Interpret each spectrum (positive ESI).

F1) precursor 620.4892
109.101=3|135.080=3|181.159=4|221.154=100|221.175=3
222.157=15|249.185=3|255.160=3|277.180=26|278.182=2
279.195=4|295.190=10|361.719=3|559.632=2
Assigned ions: 295.190 C17H27O4+, 277.180 C17H25O3+, 221.154 C14H21O2+. Best ion formula, uncertain: C37H66NO6+. Estimated probability 0.79. It comes off at 6.0 min.

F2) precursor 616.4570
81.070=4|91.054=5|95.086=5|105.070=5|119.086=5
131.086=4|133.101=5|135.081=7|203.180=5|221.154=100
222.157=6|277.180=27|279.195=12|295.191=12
Assigned ions: 295.191 C17H27O4+, 277.180 C17H25O3+, 221.154 C14H21O2+. Best ion formula, uncertain: C37H62NO6+. Estimated probability 0.51. It comes off at 5.9 min.

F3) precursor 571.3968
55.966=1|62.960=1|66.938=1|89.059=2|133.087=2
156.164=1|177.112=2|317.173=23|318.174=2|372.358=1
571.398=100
Candidate ion formulas, none certain: C30H60KO7+ (score 0.31, explains 69%). Small ions: 133.087 C6H13O3+, 89.059 C4H9O2+. It comes off at 6.0 min.

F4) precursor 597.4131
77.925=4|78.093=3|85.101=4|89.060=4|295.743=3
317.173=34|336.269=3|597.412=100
Small ions: 89.060 C4H9O2+, 85.101 C6H13+. It comes off at 6.0 min.

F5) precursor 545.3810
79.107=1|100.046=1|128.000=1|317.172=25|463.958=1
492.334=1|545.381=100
Best ion formula, uncertain: C28H58KO7+. This ion alone may not settle the call. Estimated probability 0.55. It comes off at 5.9 min.

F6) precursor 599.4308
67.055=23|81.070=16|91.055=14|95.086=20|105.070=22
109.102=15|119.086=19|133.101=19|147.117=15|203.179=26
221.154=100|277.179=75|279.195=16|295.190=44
Candidate ion formulas, none certain: C37H59O6+ (score 0.75, explains 100%). Small ions: 105.070 C8H9+, 95.086 C7H11+, 67.055 C5H7+. It comes off at 5.9 min.

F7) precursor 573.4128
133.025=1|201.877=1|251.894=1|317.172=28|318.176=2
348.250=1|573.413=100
Best ion formula, uncertain: C33H58NaO6+. Estimated probability 0.74. It comes off at 6.1 min.

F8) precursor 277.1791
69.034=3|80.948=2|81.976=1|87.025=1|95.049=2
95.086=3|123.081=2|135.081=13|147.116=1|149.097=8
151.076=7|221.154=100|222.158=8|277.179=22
Best ion formula, uncertain: C17H25O3+. Estimated probability 0.79. It comes off at 5.9 min.

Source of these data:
Source given for the study: environmental samples
Mass spectrometer: Q Exactive
Study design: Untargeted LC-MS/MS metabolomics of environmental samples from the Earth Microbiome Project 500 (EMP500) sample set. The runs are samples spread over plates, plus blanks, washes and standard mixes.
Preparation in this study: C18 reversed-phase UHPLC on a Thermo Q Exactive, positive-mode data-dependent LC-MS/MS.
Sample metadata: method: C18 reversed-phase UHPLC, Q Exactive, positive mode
Study: EMP 500 Metabolomics
Accession: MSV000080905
